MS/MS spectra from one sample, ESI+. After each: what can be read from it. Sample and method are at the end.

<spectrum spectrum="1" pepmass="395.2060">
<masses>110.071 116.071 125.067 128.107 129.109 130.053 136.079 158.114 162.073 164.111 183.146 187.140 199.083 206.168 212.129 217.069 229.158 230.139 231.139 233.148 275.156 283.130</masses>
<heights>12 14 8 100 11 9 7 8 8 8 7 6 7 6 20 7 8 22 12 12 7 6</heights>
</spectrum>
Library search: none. No confident formula. By mass alone: 116.071 C5H10NO2+. It comes off at 15.8 min.

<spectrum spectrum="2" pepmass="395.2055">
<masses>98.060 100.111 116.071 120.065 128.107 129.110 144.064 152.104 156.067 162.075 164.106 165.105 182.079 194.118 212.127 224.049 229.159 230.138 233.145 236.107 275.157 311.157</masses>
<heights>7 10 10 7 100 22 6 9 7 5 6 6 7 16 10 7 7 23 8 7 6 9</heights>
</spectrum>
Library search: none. No confident formula. By mass alone: 120.065 C4H10NO3+, 116.071 C5H10NO2+, 100.111 C6H14N+. It comes off at 15.8 min.

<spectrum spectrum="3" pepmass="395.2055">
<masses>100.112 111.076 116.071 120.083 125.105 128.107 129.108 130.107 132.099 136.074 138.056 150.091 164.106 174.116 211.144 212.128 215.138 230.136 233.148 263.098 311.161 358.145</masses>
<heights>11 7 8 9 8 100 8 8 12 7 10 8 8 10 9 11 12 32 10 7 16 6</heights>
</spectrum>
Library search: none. No confident formula. Mass differences fit C6H12O6 to 215.138. By mass alone: 116.071 C5H10NO2+, 100.112 C6H14N+. It comes off at 15.9 min.

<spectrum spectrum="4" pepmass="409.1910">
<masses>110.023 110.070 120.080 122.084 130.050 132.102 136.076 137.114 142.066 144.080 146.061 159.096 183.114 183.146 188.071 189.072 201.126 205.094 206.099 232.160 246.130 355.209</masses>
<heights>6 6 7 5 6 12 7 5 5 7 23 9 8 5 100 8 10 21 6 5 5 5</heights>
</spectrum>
Ion C22H25N4O4+, likely [M+H]+ of C22H24N4O4; structure open. Estimated probability 0.80. It comes off at 16.0 min.
Peaks:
- 110.023 C5H4NO2+
- 110.070 C5H8N3+
- 120.080 C8H10N+
- 130.050 C5H8NO3+
- 132.102 C6H14NO2+
- 136.076 C8H10NO+
- 142.066 C10H8N+
- 144.080 C10H10N+
- 146.061 C9H8NO+
- 188.071 C11H10NO2+
- 201.126 C14H17O+
- 205.094 C6H13N4O4+

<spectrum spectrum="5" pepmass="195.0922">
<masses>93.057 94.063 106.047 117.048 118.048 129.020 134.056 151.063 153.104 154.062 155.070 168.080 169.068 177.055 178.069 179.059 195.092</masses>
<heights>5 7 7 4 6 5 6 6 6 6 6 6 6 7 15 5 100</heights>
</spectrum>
Composition C13H11N2+; not identified further. A better scan would help confirm this. It comes off at 16.2 min.

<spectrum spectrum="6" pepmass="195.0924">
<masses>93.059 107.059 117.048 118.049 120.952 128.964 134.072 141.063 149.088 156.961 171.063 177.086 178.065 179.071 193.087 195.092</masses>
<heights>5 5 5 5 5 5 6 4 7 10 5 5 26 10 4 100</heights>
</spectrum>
Composition C13H11N2+; not identified further. A better scan would help confirm this. It comes off at 16.2 min.

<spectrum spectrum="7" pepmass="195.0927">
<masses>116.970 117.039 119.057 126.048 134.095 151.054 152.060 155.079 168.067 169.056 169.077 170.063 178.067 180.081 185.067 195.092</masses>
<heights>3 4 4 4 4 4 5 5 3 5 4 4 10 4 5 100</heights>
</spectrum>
Ion formula probably C13H11N2+. It comes off at 16.2 min.

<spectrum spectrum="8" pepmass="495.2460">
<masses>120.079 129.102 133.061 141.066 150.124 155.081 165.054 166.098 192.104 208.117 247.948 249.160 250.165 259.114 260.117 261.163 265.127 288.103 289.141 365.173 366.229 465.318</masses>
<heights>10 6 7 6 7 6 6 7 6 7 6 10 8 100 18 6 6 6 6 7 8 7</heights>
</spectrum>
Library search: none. No confident formula. By mass alone: 141.066 C6H9N2O2+. It comes off at 16.3 min.

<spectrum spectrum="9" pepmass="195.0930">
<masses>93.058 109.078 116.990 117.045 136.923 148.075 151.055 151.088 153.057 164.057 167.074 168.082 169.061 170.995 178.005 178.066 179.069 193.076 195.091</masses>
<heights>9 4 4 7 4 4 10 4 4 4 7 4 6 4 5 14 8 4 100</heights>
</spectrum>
Composition C13H11N2+; not identified further. It comes off at 16.3 min.

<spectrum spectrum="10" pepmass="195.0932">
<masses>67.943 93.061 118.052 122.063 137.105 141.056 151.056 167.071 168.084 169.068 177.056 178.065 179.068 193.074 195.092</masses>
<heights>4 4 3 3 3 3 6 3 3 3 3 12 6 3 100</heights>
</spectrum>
Composition C13H11N2+; not identified further. It comes off at 16.3 min.

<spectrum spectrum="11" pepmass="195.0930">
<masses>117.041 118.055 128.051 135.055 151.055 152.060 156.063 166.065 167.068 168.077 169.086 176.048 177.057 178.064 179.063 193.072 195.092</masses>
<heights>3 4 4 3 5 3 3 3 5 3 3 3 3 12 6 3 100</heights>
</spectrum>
Composition C13H11N2+; not identified further. It comes off at 16.4 min.

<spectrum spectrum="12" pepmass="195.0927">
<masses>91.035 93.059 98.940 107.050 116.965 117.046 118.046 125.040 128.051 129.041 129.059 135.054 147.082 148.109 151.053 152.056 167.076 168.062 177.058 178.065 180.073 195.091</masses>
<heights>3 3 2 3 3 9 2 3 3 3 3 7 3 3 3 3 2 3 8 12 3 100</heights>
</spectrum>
Composition C13H11N2+; not identified further. It comes off at 16.4 min.

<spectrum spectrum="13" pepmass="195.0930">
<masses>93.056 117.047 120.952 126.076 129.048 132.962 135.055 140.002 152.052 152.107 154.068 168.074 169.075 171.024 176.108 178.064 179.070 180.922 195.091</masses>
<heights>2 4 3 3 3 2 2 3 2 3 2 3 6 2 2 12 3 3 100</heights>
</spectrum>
Ion formula probably C13H11N2+. It comes off at 16.4 min.

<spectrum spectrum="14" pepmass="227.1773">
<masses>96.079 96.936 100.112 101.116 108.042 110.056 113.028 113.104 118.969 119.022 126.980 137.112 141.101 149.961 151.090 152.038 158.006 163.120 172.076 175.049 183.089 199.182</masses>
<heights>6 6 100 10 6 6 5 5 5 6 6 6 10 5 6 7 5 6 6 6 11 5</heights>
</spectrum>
Ion formula probably C12H23N2O2+. Estimated probability 0.80. It comes off at 16.4 min.
Peaks:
- 100.112 C6H14N+

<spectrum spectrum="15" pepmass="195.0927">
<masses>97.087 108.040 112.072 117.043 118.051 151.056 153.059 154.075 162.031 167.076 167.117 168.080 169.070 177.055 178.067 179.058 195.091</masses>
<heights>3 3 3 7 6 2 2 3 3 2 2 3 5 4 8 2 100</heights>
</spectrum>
Ion formula probably C13H11N2+. It comes off at 16.4 min.

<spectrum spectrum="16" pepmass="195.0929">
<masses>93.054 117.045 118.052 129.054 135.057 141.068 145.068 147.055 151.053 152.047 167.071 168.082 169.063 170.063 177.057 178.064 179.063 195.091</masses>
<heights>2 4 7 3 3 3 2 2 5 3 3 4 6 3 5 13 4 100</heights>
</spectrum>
Composition C13H11N2+; not identified further. It comes off at 16.5 min.

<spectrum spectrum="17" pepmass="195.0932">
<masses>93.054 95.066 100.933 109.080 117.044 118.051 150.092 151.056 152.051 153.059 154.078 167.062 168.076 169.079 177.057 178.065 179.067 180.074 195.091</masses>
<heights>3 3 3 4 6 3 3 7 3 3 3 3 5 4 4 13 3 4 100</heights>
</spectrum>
Composition C13H11N2+; not identified further. It comes off at 16.5 min.

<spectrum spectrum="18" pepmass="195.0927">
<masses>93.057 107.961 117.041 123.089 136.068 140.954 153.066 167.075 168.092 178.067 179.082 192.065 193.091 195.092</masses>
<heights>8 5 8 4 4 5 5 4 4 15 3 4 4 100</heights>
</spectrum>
Ion formula probably C13H11N2+. It comes off at 16.6 min.

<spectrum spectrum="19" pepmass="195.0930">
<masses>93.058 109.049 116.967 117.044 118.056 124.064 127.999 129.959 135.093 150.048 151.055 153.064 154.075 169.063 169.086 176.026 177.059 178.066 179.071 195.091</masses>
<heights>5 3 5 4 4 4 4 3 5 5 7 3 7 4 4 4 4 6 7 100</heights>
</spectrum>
Composition C13H11N2+; not identified further. It comes off at 16.6 min.

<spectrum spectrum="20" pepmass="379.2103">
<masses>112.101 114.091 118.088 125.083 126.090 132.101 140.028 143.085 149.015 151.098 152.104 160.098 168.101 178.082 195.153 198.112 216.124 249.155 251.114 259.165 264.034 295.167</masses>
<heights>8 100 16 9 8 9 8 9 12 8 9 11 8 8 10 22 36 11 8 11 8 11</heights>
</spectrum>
Ion formula probably C16H31N2O8+. A better scan would help confirm this. Estimated probability 0.69. It comes off at 16.7 min.
Peaks:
- 114.091 C6H12NO+
- 132.101 C6H14NO2+
- 143.085 C11H11+
- 168.101 C9H14NO2+
- 198.112 C10H16NO3+
- 216.124 C10H18NO4+
- 259.165 C12H23N2O4+
- 295.167 C15H23N2O4+ (loss of CH8O4)

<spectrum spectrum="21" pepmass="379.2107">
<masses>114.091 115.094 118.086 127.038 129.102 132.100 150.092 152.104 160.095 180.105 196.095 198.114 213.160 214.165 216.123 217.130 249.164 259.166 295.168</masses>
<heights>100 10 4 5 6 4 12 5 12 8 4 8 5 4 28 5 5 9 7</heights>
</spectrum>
Ion formula probably C16H31N2O8+. A better scan would help confirm this. Estimated probability 0.69. It comes off at 16.8 min.
Peaks:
- 114.091 C6H12NO+
- 118.086 C5H12NO2+
- 127.038 C6H7O3+
- 129.102 C6H13N2O+
- 213.160 C11H21N2O2+
- 216.123 C10H18NO4+
- 259.166 C12H23N2O4+

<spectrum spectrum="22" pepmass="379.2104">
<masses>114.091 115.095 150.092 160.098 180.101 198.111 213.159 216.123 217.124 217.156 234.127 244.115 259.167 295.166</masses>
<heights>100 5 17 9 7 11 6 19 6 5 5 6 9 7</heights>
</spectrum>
Ion formula probably C16H31N2O8+. Estimated probability 0.71. It comes off at 16.8 min.
Peaks:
- 114.091 C6H12NO+
- 180.101 C10H14NO2+
- 198.111 C10H16NO3+
- 213.159 C11H21N2O2+
- 216.123 C10H18NO4+
- 217.156 C10H21N2O3+
- 295.166 C15H23N2O4+ (loss of CH8O4)

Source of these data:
Species: Pseudomonas aeruginosa
Instrument: maXis
Preparation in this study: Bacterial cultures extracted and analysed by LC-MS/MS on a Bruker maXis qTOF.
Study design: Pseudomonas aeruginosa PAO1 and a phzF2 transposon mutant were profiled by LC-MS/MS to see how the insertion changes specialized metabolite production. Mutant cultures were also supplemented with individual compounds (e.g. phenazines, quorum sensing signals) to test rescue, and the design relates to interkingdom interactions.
Sample: genotype: phzF2 transposon insertion mutant; strain: PAO1 phzF2 transposon mutant; treatment: pyocyanin
Title: Paeruginosa PAO1 - PhzF2 metabolomics
